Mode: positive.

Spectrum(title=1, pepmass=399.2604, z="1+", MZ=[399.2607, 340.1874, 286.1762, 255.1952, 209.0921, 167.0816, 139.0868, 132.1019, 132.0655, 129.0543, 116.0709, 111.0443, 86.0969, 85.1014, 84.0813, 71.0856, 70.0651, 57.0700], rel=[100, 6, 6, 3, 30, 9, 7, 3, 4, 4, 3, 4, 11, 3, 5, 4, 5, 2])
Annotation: Neutral losses: C3H9N to 340.1874. Tentative formulas, best first: C19H35N4O5+ 0.73. Top candidate: [M+H]+ of C19H34N4O5. Assuming C19H35N4O5+: fragments: 340.1874 C16H26N3O5+, 286.1762 C13H24N3O4+, 255.1952 C15H27O3+, 209.0921 C10H13N2O3+, 167.0816 C8H11N2O2+, 139.0868 C7H11N2O+, 132.1019 C6H14NO2+, 132.0655 C5H10NO3+, 129.0543 C6H9O3+, 116.0709 C5H10NO2+, 111.0443 C6H7O2+, 86.0969 C5H12N+, 85.1014 C6H13+, 84.0813 C5H10N+, 71.0856 C5H11+, 70.0651 C4H8N+, 57.0700 C4H9+. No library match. Elutes at 300 s. CE 30.

Spectrum(title=2, pepmass=249.1235, MZ=[249.1242, 232.0967, 231.1129, 214.0864, 203.0898, 202.0868, 196.0754, 188.0705, 172.0757, 168.0810, 166.0581, 158.0964, 144.0812, 124.0472, 100.0507, 86.0968, 84.0811, 70.0652], rel=[37, 100, 55, 41, 99, 10, 7, 10, 27, 16, 12, 45, 25, 8, 26, 31, 16, 9], label=["C13H17N2O3+ precursor", "C13H14NO3+ (loss of NH3)", "C13H15N2O2+ (loss of H2O)", "C13H12NO2+ (loss of H2O + NH3)", "", "C12H12NO2+ (loss of CH5NO)", "C13H10NO+ (loss of 2 H2O + NH3)", "C11H10NO2+ (loss of C2H7NO)", "C11H10NO+ (loss of C2H7NO2)", "C12H10N+ (loss of CH7NO3)", "", "C11H12N+ (loss of C2H5NO3)", "C10H10N+ (loss of C3H7NO3)", "", "", "C5H12N+ (loss of C8H5NO3)", "C5H10N+ (loss of C8H7NO3)", "C4H8N+ (loss of C9H9NO3)"])
Annotation: Tentative composition C13H17N2O3+. Estimated probability 0.63. Elutes at 296 s. CE 30.

Spectrum(title=3, pepmass=460.2404, z="1+", MZ=[460.2387, 442.2276, 371.1914, 343.1602, 258.1083, 244.0927, 217.1547, 203.1389, 187.0717, 157.1335, 133.0608, 129.0657, 88.0396, 86.0969, 84.0811, 84.0449, 72.0808, 70.0652], rel=[31, 14, 25, 37, 64, 100, 20, 18, 47, 19, 51, 15, 20, 66, 21, 21, 42, 34], label=["C19H34N5O8+ precursor", "", "", "", "C10H16N3O5+", "C9H14N3O5+", "C10H21N2O3+", "C9H19N2O3+", "C7H11N2O4+", "C8H17N2O+", "C4H9N2O3+", "C5H9N2O2+", "C3H6NO2+", "C5H12N+", "C5H10N+", "C4H6NO+", "C4H10N+", "C4H8N+"])
Annotation: Tentative composition C19H34N5O8+. This ion alone may not settle the call. Estimated probability 0.67. Elutes at 297 s. CE 30.

Spectrum(title=4, pepmass=493.2810, MZ=[493.2815, 476.2542, 464.2534, 348.1222, 322.1437, 265.0864, 251.0707, 240.1707, 229.2032, 212.1751, 198.1604, 155.1179, 129.1386, 112.1120, 98.0969, 84.0813, 72.0808, 70.0653], rel=[100, 6, 3, 3, 3, 6, 4, 3, 4, 5, 4, 8, 7, 11, 3, 4, 3, 4], label=["C28H37N4O4+ precursor", "C28H34N3O4+ (loss of NH3)", "C27H34N3O4+ (loss of CH3N)", "", "C20H20NO3+ (loss of C8H17N3O)", "C17H13O3+", "C16H11O3+", "C12H22N3O2+", "C11H25N4O+", "C11H22N3O+", "C10H20N3O+", "C8H15N2O+", "C7H17N2+", "C7H14N+", "C6H12N+", "C5H10N+", "C4H10N+", "C4H8N+"])
Annotation: Tentatively O=C1C2c3cc(ccc3OC2c2ccc(O)cc2)C2CC(O)=NCCCN1CCCCNCCCN2 or a related isomer (C28H36N4O4, [M+H]+). Likely class: 2-arylbenzofuran flavonoids. Estimated probability 0.52. Elutes at 297 s. CE 30.
Possible structures for C28H36N4O4 [M+H]+ (probability): O=C1C2c3cc(ccc3OC2c2ccc(O)cc2)C2CC(O)=NCCCN1CCCCNCCCN2 (0.42); O=C1CC2NCCCNCCCCN(CCCN1)C(=O)C1c3c(cccc32)OC1c1ccc(O)cc1 (0.13); O=C1CC2NCCCNCCCCN(CCCN1)C(=O)C=Cc1ccc(O)c(c1)Oc1ccc2cc1 (0.06); not listed (0.39)

Spectrum(title=5, pepmass=263.1425, z="1+", MZ=[263.1422, 150.0585, 120.0809, 86.0969, 69.0699], rel=[16, 15, 3, 100, 4], label=["C11H23N2O3S+ precursor", "C5H12NO2S+ (loss of C6H11NO)", "", "C5H12N+ (loss of C6H11NO3S)", ""])
Annotation: C11H23N2O3S+; most likely C11H22N2O3S as [M+H]+. No structure assigned. Likely class: Carboxylic acids and derivatives. Estimated probability 0.91. Elutes at 292 s. CE 30.
Possible structures for C11H22N2O3S [M+H]+ (probability): Leu-met, CSCCC(NC(=O)C(N)CC(C)C)C(=O)O (0.17); H-Ile-Met-OH, CCC(C)C(N)C(=O)NC(CCSC)C(=O)O (0.07); not listed (0.76)

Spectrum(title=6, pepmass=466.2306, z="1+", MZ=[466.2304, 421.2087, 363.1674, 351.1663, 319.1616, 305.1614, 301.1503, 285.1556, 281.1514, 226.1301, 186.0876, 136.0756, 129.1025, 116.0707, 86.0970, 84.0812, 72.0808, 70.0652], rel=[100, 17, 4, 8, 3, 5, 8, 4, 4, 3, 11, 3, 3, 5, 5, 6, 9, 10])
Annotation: Neutral losses: CH3NO to 421.2087. Low-mass fragments fit 136.0756 C8H10NO+, 129.1025 C6H13N2O+, 116.0707 C5H10NO2+, 86.0970 C5H12N+, 84.0812 C5H10N+, 72.0808 C4H10N+, 70.0652 C4H8N+. Possible markers: 136.0756 (tyrosine immonium), 86.0970 (leucine or isoleucine immonium), 84.0812 (lysine or pipecolate immonium). Tentative formulas, best first: C21H32N5O7+ 0.14. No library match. Elutes at 299 s. CE 30.

Spectrum(title=7, pepmass=295.1403, MZ=[278.1136, 277.1183, 260.1030, 231.1129, 186.0916, 182.1289, 182.0813, 166.0864, 165.0545, 136.0759, 120.0808, 114.0663, 102.0551, 86.0969, 84.0449], rel=[82, 52, 65, 30, 3, 12, 16, 40, 4, 6, 41, 4, 7, 100, 23], label=["C13H16N3O4+ (loss of NH3)", "", "C13H14N3O3+ (loss of H2O + NH3)", "", "", "C9H16N3O+ (loss of C4H3NO3)", "C9H12NO3+ (loss of C4H7N3O)", "C9H12NO2+ (loss of C4H7N3O2)", "C9H9O3+ (loss of C4H10N4O)", "C8H10NO+ (loss of C5H9N3O3)", "C8H10N+ (loss of C5H9N3O4)", "C4H8N3O+ (loss of C9H11NO3)", "C4H8NO2+ (loss of C9H11N3O2)", "C5H12N+", "C4H6NO+"])
Annotation: Tentative composition C13H19N4O4+. This ion alone may not settle the call. Estimated probability 0.89. The spectrum may be mixed. Elutes at 301 s. CE 30.

Spectrum(title=8, pepmass=366.1664, MZ=[366.1653, 320.1606, 303.1339, 302.1488, 197.1287, 170.0448, 142.0500, 134.0965, 130.0861, 129.1019, 114.0550, 86.0968, 84.0812, 84.0449, 72.0808, 70.0652], rel=[98, 27, 14, 4, 3, 17, 100, 5, 4, 3, 32, 7, 11, 14, 8, 5], label=["C17H24N3O6+ precursor", "C16H22N3O4+ (loss of CH2O2)", "C16H19N2O4+ (loss of CH5NO2)", "", "", "C7H8NO4+ (loss of C10H16N2O2)", "C6H8NO3+", "C9H12N+", "C6H12NO2+", "", "C5H8NO2+", "C5H12N+", "C5H10N+", "C4H6NO+", "C4H10N+", "C4H8N+"])
Annotation: Tentative composition C17H24N3O6+. This ion alone may not settle the call. Estimated probability 0.90. Elutes at 292 s. CE 30.

Spectrum(title=9, pepmass=410.1560, z="1+", MZ=[410.1521, 392.1443, 295.1292, 263.1028, 245.0933, 235.1078, 218.0815, 217.0978, 189.1025, 176.0710, 148.0606, 130.0653, 130.0499, 120.0808, 102.0551, 84.0450, 70.0288], rel=[11, 6, 6, 41, 4, 100, 10, 6, 7, 3, 26, 5, 5, 70, 4, 4, 4], label=["C18H24N3O8+ precursor", "C18H22N3O7+ (loss of H2O)", "C14H19N2O5+ (loss of C4H5NO3)", "C13H15N2O4+ (loss of C5H9NO4)", "", "C12H15N2O3+ (loss of C6H9NO5)", "C12H12NO3+ (loss of C6H12N2O5)", "C12H13N2O2+ (loss of C6H11NO6)", "C11H13N2O+", "", "C5H10NO4+", "C9H8N+", "C5H8NO3+", "C8H10N+", "", "", ""])
Annotation: Likely Asp-Phe-Glu, NC(CC(=O)O)C(=O)NC(Cc1ccccc1)C(=O)NC(CCC(=O)O)C(=O)O or a close isomer (C18H23N3O8, [M+H]+). Estimated probability 0.72. Elutes at 294 s. CE 30.
Possible structures for C18H23N3O8 [M+H]+ (probability): Asp-Phe-Glu, NC(CC(=O)O)C(=O)NC(Cc1ccccc1)C(=O)NC(CCC(=O)O)C(=O)O (0.72); not listed (0.28)

Spectrum(title=10, pepmass=407.2651, MZ=[407.2647, 389.1805, 363.1654, 305.1607, 287.1494, 263.1513, 261.1600, 260.1967, 233.1649, 217.1447, 200.1183, 147.1130, 130.0862, 129.1024, 120.0808, 86.0969, 84.0813, 70.0652], rel=[100, 8, 11, 38, 5, 7, 6, 9, 16, 9, 24, 43, 22, 18, 52, 33, 23, 9], label=["C21H35N4O4+ precursor", "", "", "C15H21N4O3+ (loss of C6H14O)", "", "C13H19N4O2+ (loss of C8H16O2)", "C15H21N2O2+ (loss of C6H14N2O2)", "C12H26N3O3+ (loss of C9H9NO)", "C14H21N2O+ (loss of C7H14N2O3)", "C12H17N4+ (loss of C9H18O4)", "C12H14N3+", "C6H15N2O2+", "C6H12NO2+", "C6H13N2O+", "C8H10N+", "C5H12N+", "C5H10N+", "C4H8N+"])
Annotation: Tentatively FIK, CCC(C)C(NC(=O)C(N)Cc1ccccc1)C(=O)NC(CCCCN)C(=O)O or a related isomer (C21H34N4O4, [M+H]+). Likely class: Polypeptides. Estimated probability 0.52. Elutes at 288 s. CE 30.
Possible structures for C21H34N4O4 [M+H]+ (probability): phenylalanylleucyllysine, CC(C)CC(NC(=O)C(N)Cc1ccccc1)C(=O)NC(CCCCN)C(=O)O (0.06); FIK, CCC(C)C(NC(=O)C(N)Cc1ccccc1)C(=O)NC(CCCCN)C(=O)O (0.06); not listed (0.88)

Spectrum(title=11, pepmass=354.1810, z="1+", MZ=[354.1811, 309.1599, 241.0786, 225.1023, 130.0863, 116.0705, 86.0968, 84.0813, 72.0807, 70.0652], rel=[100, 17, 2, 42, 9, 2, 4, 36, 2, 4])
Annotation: Neutral losses: CH3NO to 309.1599. Tentative formulas, best first: C20H24N3O3+ 0.81. Top candidate: [M+H]+ of C20H23N3O3. Assuming C20H24N3O3+: assigned ions: 309.1599 C19H21N2O2+, 225.1023 C14H13N2O+, 130.0863 C6H12NO2+, 86.0968 C5H12N+, 84.0813 C5H10N+, 72.0807 C4H10N+, 70.0652 C4H8N+. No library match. Elutes at 288 s. CE 30.

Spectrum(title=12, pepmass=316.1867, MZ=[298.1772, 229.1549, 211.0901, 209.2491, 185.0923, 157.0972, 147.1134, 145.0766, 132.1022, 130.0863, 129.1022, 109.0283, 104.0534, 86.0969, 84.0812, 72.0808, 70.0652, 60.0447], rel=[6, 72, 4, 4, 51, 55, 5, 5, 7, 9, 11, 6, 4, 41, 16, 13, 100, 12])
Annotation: Tentative formulas, best first: C14H26N3O5+ 0.89. Top candidate: [M+H]+ of C14H25N3O5. Assuming C14H26N3O5+: assigned ions: 298.1772 C14H24N3O4+, 229.1549 C11H21N2O3+, 185.0923 C8H13N2O3+, 157.0972 C7H13N2O2+, 147.1134 C6H15N2O2+, 145.0766 C9H9N2+, 132.1022 C6H14NO2+, 130.0863 C6H12NO2+, 129.1022 C6H13N2O+, 109.0283 C6H5O2+, 86.0969 C5H12N+, 84.0812 C5H10N+, 72.0808 C4H10N+, 70.0652 C4H8N+, 60.0447 C2H6NO+. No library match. Elutes at 300 s. CE 30.

Spectrum(title=13, pepmass=192.1384, MZ=[192.1383, 148.1122, 146.0598, 130.0862, 124.0396, 84.0811, 56.0720, 55.9392], rel=[100, 3, 1, 1, 1, 2, 1, 1], label=["C12H18NO+ precursor", "C10H14N+ (loss of C2H4O)", "", "", "", "C5H10N+ (loss of C7H8O)", "", ""])
Annotation: Tentative composition C12H18NO+. Estimated probability 0.78. Elutes at 289 s. CE 30.

Spectrum(title=14, pepmass=631.3771, z="1+", MZ=[631.3784, 388.1825, 370.1759, 302.1352, 269.1260, 231.0980, 227.1755, 203.1025, 199.1806, 197.1285, 175.1189, 158.0925, 116.0707, 115.0866, 86.0969, 84.0812, 84.0449, 70.0652], rel=[100, 2, 2, 2, 3, 4, 4, 5, 7, 2, 10, 5, 3, 2, 23, 3, 2, 10], label=["C27H51N8O9+ precursor", "C15H26N5O7+", "", "C12H20N3O6+", "C12H13N8+", "C9H15N2O5+", "C12H23N2O2+", "C8H15N2O4+", "C11H23N2O+", "C10H17N2O2+", "C6H15N4O2+", "C6H12N3O2+", "C5H10NO2+", "C5H11N2O+", "C5H12N+", "C5H10N+", "C4H6NO+", "C4H8N+"])
Annotation: C27H51N8O9+; most likely C27H50N8O9 as [M+H]+. No structure assigned. Likely class: Polypeptides. Estimated probability 0.86. Elutes at 286 s. CE 30.

Spectrum(title=15, pepmass=330.2023, z="1+", MZ=[330.2034, 312.1923, 217.1185, 215.1409, 211.1444, 199.1082, 187.1081, 183.1495, 143.1184, 129.1025, 120.0655, 116.0706, 86.0969, 84.0813, 72.0807, 70.0652], rel=[59, 10, 92, 4, 25, 5, 4, 13, 5, 4, 4, 21, 32, 8, 10, 100], label=["C15H28N3O5+ precursor", "C15H26N3O4+ (loss of H2O)", "C9H17N2O4+ (loss of C6H11NO)", "", "C11H19N2O2+ (loss of C4H9NO3)", "C9H15N2O3+ (loss of C6H13NO2)", "", "C10H19N2O+ (loss of C5H9NO4)", "C7H15N2O+ (loss of C8H13NO4)", "C6H13N2O+", "", "C5H10NO2+", "C5H12N+", "C5H10N+", "C4H10N+", "C4H8N+"])
Annotation: Tentatively Ile-Pro-Thr, CCC(C)C(N)C(=O)N1CCCC1C(=O)NC(C(=O)O)C(C)O or a related isomer (C15H27N3O5, [M+H]+). Likely class: Carboxylic acids and derivatives. Estimated probability 0.60. Elutes at 286 s. CE 30.
Possible structures for C15H27N3O5 [M+H]+ (probability): Ile-Pro-Thr, CCC(C)C(N)C(=O)N1CCCC1C(=O)NC(C(=O)O)C(C)O (0.60); Leu-Pro-Thr, CC(C)CC(N)C(=O)N1CCCC1C(=O)NC(C(=O)O)C(C)O (0.12); not listed (0.28)

Spectrum(title=16, pepmass=288.1918, z="1+", MZ=[288.1951, 217.1549, 171.1128, 143.1179, 118.0861, 72.0807], rel=[3, 4, 69, 100, 7, 68], label=["C13H26N3O4+ precursor", "C10H21N2O3+ (loss of C3H5NO)", "C8H15N2O2+ (loss of C5H11NO2)", "C7H15N2O+ (loss of C6H11NO3)", "C5H12NO2+ (loss of C8H14N2O2)", "C4H10N+"])
Annotation: Likely Ala-Val-Val, CC(N)C(=O)NC(C(=O)NC(C(=O)O)C(C)C)C(C)C or a close isomer (C13H25N3O4, [M+H]+). Likely class: Polypeptides. Estimated probability 0.71. Elutes at 287 s. CE 30.
Possible structures for C13H25N3O4 [M+H]+ (probability): Ala-Val-Val, CC(N)C(=O)NC(C(=O)NC(C(=O)O)C(C)C)C(C)C (0.71); not listed (0.29)

Spectrum(title=17, pepmass=780.3883, z="1+", MZ=[780.3892, 437.2142, 344.1792, 340.1625, 326.1719, 322.1501, 243.1087, 235.1187, 227.1024, 225.0982, 209.0922, 207.1244, 166.0612, 126.0551, 110.0712, 74.0600, 72.0807, 70.0651], rel=[62, 100, 7, 13, 6, 7, 23, 24, 22, 15, 16, 4, 7, 7, 45, 18, 26, 18], label=["C34H54N9O12+ precursor", "", "C11H22N9O4+", "", "", "", "C9H15N4O4+", "", "C10H15N2O4+", "C9H13N4O3+", "C10H13N2O3+", "", "C7H8N3O2+", "C6H8NO2+", "C5H8N3+", "C3H8NO+", "C4H10N+", "C4H8N+"])
Annotation: Tentative composition C34H54N9O12+. Estimated probability 0.69. Elutes at 298 s. CE 30.
Possible structures for C34H53N9O12 [M+H]+ (probability): CC(=O)NC(C(=O)NC(C(=O)NC(C(=O)N1CCCC1C(=O)N1CCCC1C(=O)NC(Cc1cnc[nH]1)C(=O)NC(CO)C(=O)O)C(C)C)C(C)O)C(C)O (in silico) (0.16); not listed (0.84)

Spectrum(title=18, pepmass=338.1347, MZ=[338.1342, 320.1242, 263.1028, 245.0919, 235.1078, 223.1077, 218.0815, 217.0978, 212.1037, 189.1024, 176.0709, 130.0653, 120.0808, 86.0968, 84.0812, 74.0237, 70.0288], rel=[16, 5, 27, 4, 100, 6, 10, 5, 4, 8, 3, 6, 87, 5, 5, 4, 5], label=["C15H20N3O6+ precursor", "C15H18N3O5+ (loss of H2O)", "C13H15N2O4+ (loss of C2H5NO2)", "", "C12H15N2O3+ (loss of C3H5NO3)", "C11H15N2O3+ (loss of C4H5NO3)", "C12H12NO3+ (loss of C3H8N2O3)", "C12H13N2O2+ (loss of C3H7NO4)", "C9H14N3O3+ (loss of C6H6O3)", "C11H13N2O+ (loss of C4H7NO5)", "", "C9H8N+", "C8H10N+", "C5H12N+", "C5H10N+", "", "C3H4NO+"])
Annotation: Likely Asp-Phe-Gly, NC(CC(=O)O)C(=O)NC(Cc1ccccc1)C(=O)NCC(=O)O or a close isomer (C15H19N3O6, [M+H]+). Likely class: Polypeptides. Estimated probability 0.73. Elutes at 290 s. CE 30.
Possible structures for C15H19N3O6 [M+H]+ (probability): Asp-Phe-Gly, NC(CC(=O)O)C(=O)NC(Cc1ccccc1)C(=O)NCC(=O)O (0.73); not listed (0.27)

Spectrum(title=19, pepmass=379.1363, MZ=[379.1356, 361.1265, 321.1770, 320.6746, 286.0938, 258.0988, 246.0989, 240.0878, 216.0881, 204.0878, 156.0765, 143.1181, 110.0715, 86.0969, 86.0604, 85.0289, 84.0811, 70.0652], rel=[100, 10, 7, 22, 43, 8, 13, 9, 68, 7, 7, 24, 7, 24, 9, 19, 8, 10], label=["C15H19N6O6+ precursor", "C15H17N6O5+ (loss of H2O)", "", "", "C13H12N5O3+ (loss of C2H7NO3)", "C12H12N5O2+ (loss of C3H7NO4)", "C11H12N5O2+ (loss of C4H7NO4)", "", "C10H10N5O+ (loss of C5H9NO5)", "C9H10N5O+ (loss of C6H9NO5)", "C6H10N3O2+", "C7H15N2O+", "C5H8N3+", "C5H12N+", "C4H8NO+", "C4H5O2+", "C5H10N+", "C4H8N+"])
Annotation: C15H19N6O6+; most likely C15H18N6O6 as [M+H]+. No structure assigned. This scan alone may not settle the call. Estimated probability 0.85. The spectrum may be mixed. Elutes at 300 s. CE 30.
Possible structures for C15H18N6O6 [M+H]+ (probability): COC(=O)NC(C(=O)O)C(O)Cc1c(C)nc2n(C)c3nc[nH]c3c(=O)n12 (in silico) (0.18); not listed (0.82)

Spectrum(title=20, pepmass=365.1820, MZ=[365.1805, 347.1713, 276.1338, 259.1078, 258.1248, 248.1401, 231.1129, 230.1292, 186.0915, 120.0808, 101.0713, 90.0552, 86.0969, 84.0812, 84.0447, 83.0608, 72.0808, 70.0652], rel=[29, 100, 18, 41, 23, 19, 83, 53, 22, 86, 15, 54, 36, 29, 30, 33, 30, 32], label=["C17H25N4O5+ precursor", "C17H23N4O4+ (loss of H2O)", "C14H18N3O3+ (loss of C3H7NO2)", "C14H15N2O3+ (loss of C3H10N2O2)", "C14H16N3O2+ (loss of C3H9NO3)", "C13H18N3O2+ (loss of C4H7NO3)", "C13H15N2O2+ (loss of C4H10N2O3)", "C13H16N3O+ (loss of C4H9NO4)", "C12H12NO+ (loss of C5H13N3O4)", "C8H10N+", "C4H9N2O+", "C3H8NO2+", "C5H12N+", "C5H10N+", "C4H6NO+", "C4H7N2+", "C4H10N+", "C4H8N+"])
Annotation: Tentatively Gln-Phe-Ala, CC(NC(=O)C(Cc1ccccc1)NC(=O)C(N)CCC(N)=O)C(=O)O or a related isomer (C17H24N4O5, [M+H]+). Estimated probability 0.52. Elutes at 290 s. CE 30.
Possible structures for C17H24N4O5 [M+H]+ (probability): Gln-Phe-Ala, CC(NC(=O)C(Cc1ccccc1)NC(=O)C(N)CCC(N)=O)C(=O)O (0.26); not listed (0.74)

Spectrum(title=21, pepmass=183.0654, MZ=[177.9566, 165.0547, 159.9695, 155.9751, 141.9588, 137.0598, 131.9742, 123.0440, 113.9637, 109.0648, 97.9689], rel=[4, 97, 7, 4, 20, 100, 6, 24, 52, 3, 11], label=["", "C9H9O3+ (loss of H2O)", "", "", "", "C8H9O2+ (loss of CH2O2)", "", "C7H7O2+ (loss of C2H4O2)", "", "", ""])
Annotation: C9H11O4+; most likely C9H10O4 as [M+H]+. No structure assigned. This scan alone may not settle the call. Estimated probability 0.90. Elutes at 296 s. CE 30.
Possible structures for C9H10O4 [M+H]+ (probability): 3,5-Dihydroxyphenylpropionoic acid, O=C(O)CCc1cc(O)cc(O)c1 (0.26); Dictyofuran A, Cc1cc2c(o1)CC(O)C(O)C2=O (0.04); not listed (0.70)

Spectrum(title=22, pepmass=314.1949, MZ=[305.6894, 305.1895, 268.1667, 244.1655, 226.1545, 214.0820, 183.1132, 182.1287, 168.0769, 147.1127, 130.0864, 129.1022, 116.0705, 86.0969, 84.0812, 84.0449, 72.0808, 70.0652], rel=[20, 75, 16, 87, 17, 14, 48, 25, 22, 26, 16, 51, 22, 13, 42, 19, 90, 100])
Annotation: Low-mass fragments fit 147.1127 C6H15N2O2+, 130.0864 C6H12NO2+, 129.1022 C6H13N2O+, 116.0705 C5H10NO2+, 86.0969 C5H12N+, 84.0812 C5H10N+, 84.0449 C4H6NO+, 72.0808 C4H10N+, 70.0652 C4H8N+. Possible markers: 84.0812 (lysine or pipecolate immonium), 84.0449 (glutamate or glutamine fragment), 70.0652 (proline immonium). No confident formula. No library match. Elutes at 286 s. CE 30.

Spectrum(title=23, pepmass=396.1767, z="1+", MZ=[378.1660, 360.1549, 277.1184, 249.1244, 231.0972, 213.0870, 186.0916, 130.0503, 120.0808, 102.0552, 86.0970, 84.0813, 84.0450, 72.0807, 70.0651], rel=[28, 4, 67, 50, 15, 12, 7, 3, 100, 14, 5, 5, 5, 3, 6], label=["C18H24N3O6+ (loss of H2O)", "C18H22N3O5+ (loss of 2 H2O)", "C14H17N2O4+ (loss of C4H9NO3)", "C13H17N2O3+ (loss of C5H9NO4)", "C9H15N2O5+ (loss of C9H11NO2)", "C9H13N2O4+ (loss of C9H13NO3)", "C12H12NO+", "", "C8H10N+", "C4H8NO2+", "C5H12N+", "C5H10N+", "C4H6NO+", "", "C4H8N+"])
Annotation: Tentatively Phe-Glu-Thr, CC(O)C(NC(=O)C(CCC(=O)O)NC(=O)C(N)Cc1ccccc1)C(=O)O or a related isomer (C18H25N3O7, [M+H]+). Estimated probability 0.52. Elutes at 302 s. CE 30.
Possible structures for C18H25N3O7 [M+H]+ (probability): Phe-Glu-Thr, CC(O)C(NC(=O)C(CCC(=O)O)NC(=O)C(N)Cc1ccccc1)C(=O)O (0.40); Glu-Phe-Thr, CC(O)C(NC(=O)C(Cc1ccccc1)NC(=O)C(N)CCC(=O)O)C(=O)O (0.20); not listed (0.40)

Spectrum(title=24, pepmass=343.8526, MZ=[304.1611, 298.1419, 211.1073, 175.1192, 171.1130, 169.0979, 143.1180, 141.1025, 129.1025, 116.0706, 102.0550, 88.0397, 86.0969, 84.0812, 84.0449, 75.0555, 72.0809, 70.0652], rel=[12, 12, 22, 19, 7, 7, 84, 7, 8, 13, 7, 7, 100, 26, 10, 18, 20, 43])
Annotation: Low-mass fragments fit 143.1180 C7H15N2O+, 141.1025 C7H13N2O+, 129.1025 C6H13N2O+, 116.0706 C5H10NO2+, 102.0550 C4H8NO2+, 88.0397 C3H6NO2+, 86.0969 C5H12N+, 84.0812 C5H10N+, 84.0449 C4H6NO+, 75.0555 C2H7N2O+, 72.0809 C4H10N+, 70.0652 C4H8N+. Possible markers: 86.0969 (leucine or isoleucine immonium), 84.0812 (lysine or pipecolate immonium), 70.0652 (proline immonium). No confident formula. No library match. Elutes at 288 s. CE 30.

Spectrum(title=25, pepmass=332.1816, z="1+", MZ=[227.1756, 219.1339, 215.1028, 199.1806, 187.1078, 169.0974, 142.0863, 127.0866, 118.0862, 88.0398, 86.0969, 72.0808], rel=[19, 4, 47, 20, 100, 5, 10, 8, 7, 3, 42, 32], label=["C12H23N2O2+ (loss of C2H3NO4)", "", "C9H15N2O4+ (loss of C5H11NO2)", "C11H23N2O+ (loss of C3H3NO5)", "C8H15N2O3+ (loss of C6H11NO3)", "C8H13N2O2+ (loss of C6H13NO4)", "C7H12NO2+ (loss of C7H14N2O4)", "C6H11N2O+", "C5H12NO2+", "", "C5H12N+", "C4H10N+"])
Annotation: Tentatively Asp-Val-Val, CC(C)C(NC(=O)C(NC(=O)C(N)CC(=O)O)C(C)C)C(=O)O or a related isomer (C14H25N3O6, [M+H]+). Likely class: Polypeptides. Estimated probability 0.63. Elutes at 291 s. CE 30.
Possible structures for C14H25N3O6 [M+H]+ (probability): Asp-Val-Val, CC(C)C(NC(=O)C(NC(=O)C(N)CC(=O)O)C(C)C)C(=O)O (0.63); not listed (0.37)

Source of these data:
Instrument: Thermo Q Exactive Orbitrap
Study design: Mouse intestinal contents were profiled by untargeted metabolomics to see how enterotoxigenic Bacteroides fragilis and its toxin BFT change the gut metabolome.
Run type: pooled QC
Sample: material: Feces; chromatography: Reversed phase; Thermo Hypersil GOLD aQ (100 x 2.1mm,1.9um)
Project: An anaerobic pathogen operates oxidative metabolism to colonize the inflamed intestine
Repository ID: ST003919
